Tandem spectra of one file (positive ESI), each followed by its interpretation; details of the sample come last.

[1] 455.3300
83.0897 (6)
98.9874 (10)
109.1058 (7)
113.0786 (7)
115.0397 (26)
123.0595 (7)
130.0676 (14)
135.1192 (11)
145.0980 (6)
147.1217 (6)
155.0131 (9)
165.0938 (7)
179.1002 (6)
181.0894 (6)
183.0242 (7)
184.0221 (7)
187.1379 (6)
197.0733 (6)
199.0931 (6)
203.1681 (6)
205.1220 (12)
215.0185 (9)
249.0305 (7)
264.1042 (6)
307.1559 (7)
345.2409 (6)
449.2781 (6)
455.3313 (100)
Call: The ion is C24H48NaO6+. A better scan would help confirm this. RT = 7.3 min

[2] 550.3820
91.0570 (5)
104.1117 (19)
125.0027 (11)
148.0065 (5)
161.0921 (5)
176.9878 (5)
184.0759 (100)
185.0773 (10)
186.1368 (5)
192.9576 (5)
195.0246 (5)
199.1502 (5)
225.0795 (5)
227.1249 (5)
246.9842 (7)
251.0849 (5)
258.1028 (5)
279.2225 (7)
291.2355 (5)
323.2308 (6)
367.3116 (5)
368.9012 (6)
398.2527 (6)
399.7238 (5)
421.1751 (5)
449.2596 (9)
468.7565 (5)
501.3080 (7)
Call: Tentatively the lipid LPC 20:1 or its isomer PC O-20:1 (C28H56NO7P, [M+H]+). RT = 7.4 min.
Peaks: 184.0759: C12H10NO+

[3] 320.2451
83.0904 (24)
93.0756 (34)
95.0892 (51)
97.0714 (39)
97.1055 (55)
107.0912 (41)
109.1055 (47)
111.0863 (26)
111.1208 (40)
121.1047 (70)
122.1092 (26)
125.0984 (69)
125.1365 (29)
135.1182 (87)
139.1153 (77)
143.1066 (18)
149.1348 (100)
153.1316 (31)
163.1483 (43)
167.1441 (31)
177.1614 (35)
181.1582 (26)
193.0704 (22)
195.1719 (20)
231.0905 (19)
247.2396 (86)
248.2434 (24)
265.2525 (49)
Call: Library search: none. No formula scored well. RT = 7.4 min

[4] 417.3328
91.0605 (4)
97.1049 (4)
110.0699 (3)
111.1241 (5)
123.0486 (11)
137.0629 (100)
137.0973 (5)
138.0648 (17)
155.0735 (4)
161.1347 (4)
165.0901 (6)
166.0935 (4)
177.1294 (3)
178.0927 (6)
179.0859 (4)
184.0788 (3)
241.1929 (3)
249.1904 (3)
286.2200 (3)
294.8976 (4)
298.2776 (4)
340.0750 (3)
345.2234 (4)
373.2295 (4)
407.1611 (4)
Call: Tentative composition C27H45O3+. Some main peaks are unassigned, so the spectrum may be mixed. RT = 7.7 min

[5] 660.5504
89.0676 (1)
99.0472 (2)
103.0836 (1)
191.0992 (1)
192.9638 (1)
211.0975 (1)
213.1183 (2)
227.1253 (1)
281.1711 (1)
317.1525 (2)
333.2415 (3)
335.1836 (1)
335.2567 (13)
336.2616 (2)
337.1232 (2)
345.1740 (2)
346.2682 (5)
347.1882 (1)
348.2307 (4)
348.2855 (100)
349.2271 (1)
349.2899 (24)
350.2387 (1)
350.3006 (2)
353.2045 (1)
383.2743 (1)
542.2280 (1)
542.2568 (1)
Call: Tentative composition C41H74NO5+. RT = 7.9 min.
Peaks: 335.2567: C21H35O3+

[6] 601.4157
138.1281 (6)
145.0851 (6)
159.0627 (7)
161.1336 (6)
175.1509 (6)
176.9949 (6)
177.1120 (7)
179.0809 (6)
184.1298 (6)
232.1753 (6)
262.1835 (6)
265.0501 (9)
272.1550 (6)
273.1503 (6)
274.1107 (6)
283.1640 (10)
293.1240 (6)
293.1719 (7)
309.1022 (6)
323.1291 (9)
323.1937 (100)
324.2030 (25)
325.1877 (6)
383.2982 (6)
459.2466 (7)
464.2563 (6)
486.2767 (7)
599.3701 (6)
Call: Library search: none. No formula scored well. Fragments with one fitting formula: 161.1336 C12H17+, 138.1281 C9H16N+. RT = 8.0 min

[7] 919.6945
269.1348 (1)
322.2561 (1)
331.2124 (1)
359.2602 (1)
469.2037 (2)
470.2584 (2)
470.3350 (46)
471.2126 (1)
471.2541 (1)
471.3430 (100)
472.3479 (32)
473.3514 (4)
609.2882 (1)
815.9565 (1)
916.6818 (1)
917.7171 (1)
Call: Tentative composition C56H96NaO8+. RT = 8.0 min.
Peaks: 470.3350: C28H47NaO4+•; 471.3430: C28H48NaO4+

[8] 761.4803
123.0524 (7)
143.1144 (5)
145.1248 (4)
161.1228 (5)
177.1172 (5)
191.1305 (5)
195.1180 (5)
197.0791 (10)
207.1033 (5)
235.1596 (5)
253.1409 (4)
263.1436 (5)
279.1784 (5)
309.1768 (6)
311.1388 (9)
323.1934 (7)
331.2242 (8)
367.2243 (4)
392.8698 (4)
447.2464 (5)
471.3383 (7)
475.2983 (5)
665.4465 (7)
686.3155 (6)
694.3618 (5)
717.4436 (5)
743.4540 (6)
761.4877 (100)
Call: Likely formula C42H66N4O7 ([M+Na]+, ion C42H66N4NaO7+). This ion alone may not settle the call. RT = 8.0 min.
Peaks: 195.1180: C15H15+; 207.1033: C12H15O3+; 263.1436: C19H19O+; 279.1784: C12H24N4NaO2+; 475.2983: C30H39N2O3+; 717.4436: C41H62N2NaO7+ (CH4N2 lost); 761.4877: precursor

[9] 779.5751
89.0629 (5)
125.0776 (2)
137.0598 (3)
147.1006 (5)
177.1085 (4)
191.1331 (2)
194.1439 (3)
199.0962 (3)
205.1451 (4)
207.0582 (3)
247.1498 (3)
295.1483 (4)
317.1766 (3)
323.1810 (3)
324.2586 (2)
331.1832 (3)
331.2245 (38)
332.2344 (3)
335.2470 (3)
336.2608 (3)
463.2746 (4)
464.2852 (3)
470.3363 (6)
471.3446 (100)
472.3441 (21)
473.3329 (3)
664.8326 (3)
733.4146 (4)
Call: Tentative composition C47H80NaO7+. RT = 8.0 min.
Peaks: 147.1006: C7H15O3+; 331.2245: C19H32NaO3+

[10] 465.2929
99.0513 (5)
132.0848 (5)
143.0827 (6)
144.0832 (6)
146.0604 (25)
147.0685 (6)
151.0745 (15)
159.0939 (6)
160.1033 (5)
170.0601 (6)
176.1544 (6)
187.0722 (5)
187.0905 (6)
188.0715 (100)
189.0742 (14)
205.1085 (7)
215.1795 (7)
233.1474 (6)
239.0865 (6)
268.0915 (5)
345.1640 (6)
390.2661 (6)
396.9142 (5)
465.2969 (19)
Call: Tentative composition C28H42NaO4+. This ion alone may not settle the call. Some main peaks are unassigned, so the spectrum may be mixed. RT = 8.1 min

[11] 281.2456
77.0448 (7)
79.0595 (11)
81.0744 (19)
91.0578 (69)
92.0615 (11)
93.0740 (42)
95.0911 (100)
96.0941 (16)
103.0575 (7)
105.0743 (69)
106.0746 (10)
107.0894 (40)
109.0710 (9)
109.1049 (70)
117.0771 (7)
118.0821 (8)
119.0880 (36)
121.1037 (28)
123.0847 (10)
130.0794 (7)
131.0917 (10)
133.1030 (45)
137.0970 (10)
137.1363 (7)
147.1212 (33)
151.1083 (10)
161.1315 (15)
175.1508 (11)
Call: The ion is C18H33O2+. Some main peaks are unassigned, so the spectrum may be mixed. RT = 8.4 min

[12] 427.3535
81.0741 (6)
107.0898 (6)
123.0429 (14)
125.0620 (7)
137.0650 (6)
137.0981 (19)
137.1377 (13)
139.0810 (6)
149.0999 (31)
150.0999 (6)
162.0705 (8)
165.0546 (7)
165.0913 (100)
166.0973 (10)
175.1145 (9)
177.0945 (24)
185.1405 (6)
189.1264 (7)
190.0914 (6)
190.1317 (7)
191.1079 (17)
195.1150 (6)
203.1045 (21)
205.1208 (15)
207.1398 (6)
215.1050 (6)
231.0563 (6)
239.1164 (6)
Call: Likely formula C29H46O2 ([M+H]+, ion C29H47O2+). RT = 8.5 min

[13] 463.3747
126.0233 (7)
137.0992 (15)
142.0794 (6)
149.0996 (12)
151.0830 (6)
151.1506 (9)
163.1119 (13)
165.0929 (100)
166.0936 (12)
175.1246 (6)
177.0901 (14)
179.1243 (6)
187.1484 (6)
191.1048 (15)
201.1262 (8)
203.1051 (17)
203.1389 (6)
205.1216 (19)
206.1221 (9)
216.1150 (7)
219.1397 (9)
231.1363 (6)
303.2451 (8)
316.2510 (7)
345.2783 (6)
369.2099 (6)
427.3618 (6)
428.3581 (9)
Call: The ion is C29H51O4+. A better scan would help confirm this. Some main peaks are unassigned, so the spectrum may be mixed. RT = 8.5 min

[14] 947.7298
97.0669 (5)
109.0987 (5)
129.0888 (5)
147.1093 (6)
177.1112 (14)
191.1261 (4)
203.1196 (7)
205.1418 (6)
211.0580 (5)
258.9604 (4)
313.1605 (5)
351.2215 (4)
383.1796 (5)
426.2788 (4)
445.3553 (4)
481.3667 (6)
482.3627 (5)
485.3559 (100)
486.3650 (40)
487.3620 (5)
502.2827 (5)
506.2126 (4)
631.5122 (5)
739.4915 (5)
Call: Tentative composition C58H100NaO8+. This ion alone may not settle the call. RT = 8.6 min

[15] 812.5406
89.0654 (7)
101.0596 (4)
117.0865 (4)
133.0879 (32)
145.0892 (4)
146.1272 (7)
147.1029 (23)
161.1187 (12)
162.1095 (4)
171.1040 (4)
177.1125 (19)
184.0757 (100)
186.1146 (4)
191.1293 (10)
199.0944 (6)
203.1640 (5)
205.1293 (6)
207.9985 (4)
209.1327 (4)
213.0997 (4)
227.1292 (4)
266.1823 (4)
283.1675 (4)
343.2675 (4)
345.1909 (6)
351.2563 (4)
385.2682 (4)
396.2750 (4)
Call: Tentative composition C44H79NO10P+. Likely class: Glycerophospholipids. RT = 8.7 min.
Peaks: 101.0596: C5H9O2+; 147.1029: C7H15O3+; 161.1187: C8H17O3+; 184.0757: C12H10NO+; 191.1293: C9H19O4+; 203.1640: C11H23O3+; 209.1327: C16H17+; 227.1292: C12H19O4+; 345.1909: C17H29O7+

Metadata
Sample origin: Mus musculus
Instrument: maXis 4G
Preparation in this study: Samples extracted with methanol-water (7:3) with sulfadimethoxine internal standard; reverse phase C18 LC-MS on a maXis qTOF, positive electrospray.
Sample metadata: treatment: phenylalanocholic, leucocholic and tyrosocholic acid gavage; material: feces; extract: methanol-water (7:3); time: time point 2
Study: Bile acids gavage experiment
Keywords: bile acids, mice
Repository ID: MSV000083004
